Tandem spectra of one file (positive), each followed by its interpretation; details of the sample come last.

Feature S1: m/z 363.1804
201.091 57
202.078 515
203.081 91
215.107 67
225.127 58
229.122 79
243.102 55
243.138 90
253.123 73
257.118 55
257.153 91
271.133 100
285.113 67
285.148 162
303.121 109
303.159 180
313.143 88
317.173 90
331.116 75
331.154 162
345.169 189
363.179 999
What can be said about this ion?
Likely formula C20H26O6 ([M+H]+, ion C20H27O6+). Confidence 0.87. RT 472 s.
Fragment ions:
  363.179: C20H27O6+ (precursor)
  345.169: C20H25O5+ (loss of H2O)
  331.154: C19H23O5+ (loss of CH4O)
  313.143: C19H21O4+ (loss of CH6O2)
  303.159: C18H23O4+ (loss of C2H4O2)
  285.148: C18H21O3+ (loss of C2H6O3)
  285.113: C17H17O4+ (loss of C3H10O2)
  271.133: C17H19O3+ (loss of C3H8O3)
  257.153: C17H21O2+
  257.118: C16H17O3+
  253.123: C17H17O2+
  243.138: C16H19O2+
  243.102: C15H15O3+
  229.122: C15H17O2+
  225.127: C16H17O+
  215.107: C14H15O2+
  201.091: C13H13O2+

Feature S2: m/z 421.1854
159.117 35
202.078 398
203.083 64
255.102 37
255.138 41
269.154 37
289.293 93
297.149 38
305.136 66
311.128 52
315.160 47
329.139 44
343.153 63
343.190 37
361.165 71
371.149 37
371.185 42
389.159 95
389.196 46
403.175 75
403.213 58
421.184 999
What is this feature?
Ion formula probably C22H29O8+. Confidence 0.72. RT 472 s.
Fragment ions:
  421.184: C22H29O8+ (precursor)
  403.175: C22H27O7+ (loss of H2O)
  389.159: C21H25O7+ (loss of CH4O)
  371.149: C21H23O6+ (loss of CH6O2)
  361.165: C20H25O6+ (loss of C2H4O2)
  343.190: C21H27O4+ (loss of CH2O4)
  329.139: C19H21O5+ (loss of C3H8O3)
  315.160: C19H23O4+
  311.128: C19H19O4+
  297.149: C19H21O3+
  269.154: C18H21O2+
  255.138: C17H19O2+
  255.102: C16H15O3+
  159.117: C12H15+

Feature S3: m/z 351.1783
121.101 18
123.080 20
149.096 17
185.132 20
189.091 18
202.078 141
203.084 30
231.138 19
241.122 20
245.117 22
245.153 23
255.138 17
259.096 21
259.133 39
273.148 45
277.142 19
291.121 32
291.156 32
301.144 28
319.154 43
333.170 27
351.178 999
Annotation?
Precursor loses C2H4O2 to 291.156. Low-mass fragments fit 149.096 C10H13O+, 123.080 C8H11O+, 121.101 C9H13+. Formula: undetermined. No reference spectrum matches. RT 475 s.

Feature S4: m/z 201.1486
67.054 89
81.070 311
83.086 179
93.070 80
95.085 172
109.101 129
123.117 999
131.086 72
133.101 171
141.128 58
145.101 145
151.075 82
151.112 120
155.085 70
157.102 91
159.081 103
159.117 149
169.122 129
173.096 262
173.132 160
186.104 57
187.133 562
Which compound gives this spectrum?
Likely formula C11H20O3 ([M+H]+, ion C11H21O3+). Confidence 0.90. RT 476 s.
Fragment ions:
  187.133: C10H19O3+ (loss of CH2)
  169.122: C10H17O2+ (loss of CH4O)
  151.112: C10H15O+ (loss of CH6O2)
  141.128: C9H17O+ (loss of C2H4O2)
  133.101: C10H13+ (loss of CH8O3)
  131.086: C10H11+ (loss of CH10O3)
  123.117: C9H15+ (loss of C2H6O3)
  109.101: C8H13+ (loss of C3H8O3)
  95.085: C7H11+
  93.070: C7H9+
  83.086: C6H11+
  81.070: C6H9+
  67.054: C5H7+

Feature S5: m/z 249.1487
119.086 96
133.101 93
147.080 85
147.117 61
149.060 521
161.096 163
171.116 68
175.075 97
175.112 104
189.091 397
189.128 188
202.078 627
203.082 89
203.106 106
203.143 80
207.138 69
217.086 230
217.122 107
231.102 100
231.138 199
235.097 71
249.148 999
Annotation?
Ion formula C15H21O3+; adduct and structure open. Confidence 1.00. RT 476 s.
Fragment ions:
  249.148: C15H21O3+ (precursor)
  231.138: C15H19O2+ (loss of H2O)
  217.122: C14H17O2+ (loss of CH4O)
  207.138: C13H19O2+ (loss of C2H2O)
  203.143: C14H19O+ (loss of CH2O2)
  203.106: C13H15O2+ (loss of C2H6O)
  189.128: C13H17O+ (loss of C2H4O2)
  189.091: C12H13O2+ (loss of C3H8O)
  175.112: C12H15O+ (loss of C3H6O2)
  175.075: C11H11O2+ (loss of C4H10O)
  171.116: C13H15+ (loss of C2H6O3)
  161.096: C11H13O+ (loss of C4H8O2)
  149.060: C9H9O2+
  147.117: C11H15+
  147.080: C10H11O+
  133.101: C10H13+
  119.086: C9H11+

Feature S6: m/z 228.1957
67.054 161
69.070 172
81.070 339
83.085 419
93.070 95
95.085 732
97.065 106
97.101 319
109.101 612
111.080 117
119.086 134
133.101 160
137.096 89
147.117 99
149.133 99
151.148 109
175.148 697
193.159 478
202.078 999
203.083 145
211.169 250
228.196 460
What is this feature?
Ion formula C13H26NO2+; adduct and structure open. Confidence 1.00. RT 478 s.
Fragment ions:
  228.196: C13H26NO2+ (precursor)
  211.169: C13H23O2+ (loss of NH3)
  193.159: C13H21O+ (loss of H2O + NH3)
  175.148: C13H19+ (loss of 2 H2O + NH3)
  151.148: C11H19+ (loss of C2H7NO2)
  149.133: C11H17+ (loss of C2H9NO2)
  147.117: C11H15+ (loss of C2H11NO2)
  133.101: C10H13+ (loss of C3H13NO2)
  119.086: C9H11+
  111.080: C7H11O+
  109.101: C8H13+
  97.101: C7H13+
  97.065: C6H9O+
  95.085: C7H11+
  93.070: C7H9+
  83.085: C6H11+
  81.070: C6H9+
  69.070: C5H9+
  67.054: C5H7+

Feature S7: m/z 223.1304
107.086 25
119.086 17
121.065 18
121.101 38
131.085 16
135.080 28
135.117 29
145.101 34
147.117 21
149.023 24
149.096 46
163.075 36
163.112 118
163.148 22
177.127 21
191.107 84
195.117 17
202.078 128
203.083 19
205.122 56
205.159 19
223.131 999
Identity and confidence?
Ion formula C11H20NaO3+; adduct and structure open. Another ion of the same compound would help confirm this. RT 478 s.

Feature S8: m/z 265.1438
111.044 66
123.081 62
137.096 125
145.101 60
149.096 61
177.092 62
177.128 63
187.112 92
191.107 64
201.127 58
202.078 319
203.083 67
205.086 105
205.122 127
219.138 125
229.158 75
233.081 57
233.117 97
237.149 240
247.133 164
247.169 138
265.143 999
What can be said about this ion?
Likely formula C15H20O4 ([M+H]+, ion C15H21O4+). Confidence 0.86. RT 478 s.
Fragment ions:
  265.143: C15H21O4+ (precursor)
  247.133: C15H19O3+ (loss of H2O)
  237.149: C14H21O3+ (loss of CO)
  233.117: C14H17O3+ (loss of CH4O)
  219.138: C14H19O2+ (loss of CH2O2)
  205.122: C13H17O2+ (loss of C2H4O2)
  205.086: C12H13O3+ (loss of C3H8O)
  201.127: C14H17O+ (loss of CH2O2 + H2O)
  191.107: C12H15O2+ (loss of C3H6O2)
  187.112: C13H15O+ (loss of C2H6O3)
  177.128: C12H17O+ (loss of C3H4O3)
  177.092: C11H13O2+ (loss of C4H8O2)
  149.096: C10H13O+
  145.101: C11H13+
  137.096: C9H13O+
  123.081: C8H11O+
  111.044: C6H7O2+

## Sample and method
Listed for the study as a whole: Synechococcus, environmental samples
MS platform: Orbitrap Exploris 480
Preparation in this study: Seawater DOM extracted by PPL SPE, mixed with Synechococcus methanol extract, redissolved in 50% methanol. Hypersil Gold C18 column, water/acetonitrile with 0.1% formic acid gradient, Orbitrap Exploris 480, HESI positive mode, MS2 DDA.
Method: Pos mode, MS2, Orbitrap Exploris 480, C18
Material: DOM extract with medium algal extract (15 ug)
Project: DOM Interlab Ring Trial LCMS - Lab 26
